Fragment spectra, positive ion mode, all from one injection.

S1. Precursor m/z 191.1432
[57.0707=267 (C4H9+ (loss of C9H10O)),69.0707=81 (C5H9+ (loss of C8H10O)),80.9457=102,93.0704=139 (C7H9+ (loss of C6H10O)),95.0864=95 (C7H11+ (loss of C6H8O)),107.0859=196 (C8H11+ (loss of C5H8O)),116.9664=273,119.0860=152 (C9H11+ (loss of C4H8O)),121.1019=205 (C9H13+ (loss of C4H6O)),131.0859=117 (C10H11+ (loss of C3H8O)),135.1171=465 (C10H15+ (loss of C3H4O)),139.9824=486,144.9619=91,145.1019=125 (C11H13+ (loss of C2H6O)),154.9694=114,159.1178=138 (C12H15+ (loss of CH4O)),161.1326=449 (C12H17+ (loss of CH2O)),163.1123=420 (C11H15O+ (loss of C2H4)),167.9774=775,168.0564=93,168.9406=112,191.1434=999 (precursor)]
Composition C13H19O+; not identified further. Elutes at 9.0 min.

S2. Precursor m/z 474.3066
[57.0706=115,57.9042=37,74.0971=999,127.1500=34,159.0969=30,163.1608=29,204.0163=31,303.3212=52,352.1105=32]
Fragments with one fitting formula: 74.0971 C4H12N+. Candidate ion formulas, none certain: C24H44NO8+, score 0.24. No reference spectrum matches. Elutes at 9.1 min.

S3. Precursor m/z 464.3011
[57.0705=67 (C4H9+),74.0971=999 (C4H12N+),95.0857=97 (C7H11+),106.0508=73 (C3H8NO3+),107.0861=89 (C8H11+),109.1016=151 (C8H13+),121.1018=147 (C9H13+),135.1177=81 (C10H15+),145.1017=67 (C11H13+),147.1165=74 (C11H15+),218.0053=284,220.0396=56,303.3354=116]
Ion C26H42NO6+, likely [M+H]+ of C26H41NO6; structure open. Elutes at 9.1 min.
Ranked candidates for C26H41NO6 [M+H]+: CC(CC(=O)NC(CO)C(=O)O)C1CCC2C3C(O)CC4CC(=O)CCC4(C)C3CCC12C (in silico) 0.13 | none of these 0.87

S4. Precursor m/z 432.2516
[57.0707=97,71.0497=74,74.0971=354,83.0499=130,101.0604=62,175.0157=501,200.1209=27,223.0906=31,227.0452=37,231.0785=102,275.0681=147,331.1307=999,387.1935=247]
Fragments with one fitting formula: 101.0604 C5H9O2+, 83.0499 C5H7O+, 74.0971 C4H12N+, 71.0497 C4H7O+. Candidate ion formulas, none certain: C21H39NO6P+, score 0.39. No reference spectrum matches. Elutes at 9.1 min.

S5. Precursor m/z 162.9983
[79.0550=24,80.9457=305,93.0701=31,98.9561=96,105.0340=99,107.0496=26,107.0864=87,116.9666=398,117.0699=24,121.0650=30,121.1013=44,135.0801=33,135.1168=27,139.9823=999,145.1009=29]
Reads as inorganic or metal-containing ion. This scan alone may not settle the call. Elutes at 9.1 min.

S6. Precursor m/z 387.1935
[55.0549=28,57.0707=157 (C4H9+),71.0498=149 (C4H7O+),74.0969=25,83.0498=267 (C5H7O+),101.0601=98 (C5H9O2+),147.1168=28,175.0157=999,181.0259=26,218.2186=22,218.2429=25,227.0472=65,231.0785=131,275.0680=223 (C13H11N2O5+ (loss of C8H16)),331.1307=874 (C17H19N2O5+ (loss of C4H8)),387.1929=29 (precursor)]
Ion formula probably C21H27N2O5+. Elutes at 9.1 min.

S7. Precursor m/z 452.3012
[57.0705=123 (C4H9+),65.0193=50,74.0971=999 (C4H12N+),96.0570=49,364.1442=58,412.7333=60]
Ion formula probably C25H42NO6+. This ion alone may not settle the call. Elutes at 9.1 min.

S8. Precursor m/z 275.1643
[57.0706=53 (C4H9+),95.0862=23 (C7H11+ (loss of C10H12O3)),105.0699=15 (C8H9+ (loss of C9H14O3)),107.0860=15 (C8H11+ (loss of C9H12O3)),119.0862=16 (C9H11+ (loss of C8H12O3)),131.0857=22 (C10H11+ (loss of C7H12O3)),140.0704=17,145.1014=15 (C11H13+ (loss of C6H10O3)),171.1172=18 (C13H15+ (loss of C4H8O3)),173.0956=20,187.1122=20 (C13H15O+ (loss of C4H8O2)),197.1306=16,201.1257=22,215.1072=19 (C14H15O2+ (loss of C3H8O)),215.1430=18 (C15H19O+ (loss of C2H4O2)),219.1019=186 (C13H15O3+ (loss of C4H8)),221.7489=29,229.1574=22,257.1170=17,257.1541=21 (C17H21O2+ (loss of H2O)),260.1403=19,275.1644=999 (precursor)]
Ion C17H23O3+, likely [M+H]+ of C17H22O3; structure open. Elutes at 9.1 min.

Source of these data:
Source given for the study: environmental samples
Mass spectrometer: Q Exactive HF
Preparation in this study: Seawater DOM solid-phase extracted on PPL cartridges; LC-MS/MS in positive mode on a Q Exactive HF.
This injection: material: seawater dissolved organic matter; setting: incubation experiment E3; extract: PPL solid-phase extraction; method: LC-MS/MS positive mode, Q Exactive HF
Dataset: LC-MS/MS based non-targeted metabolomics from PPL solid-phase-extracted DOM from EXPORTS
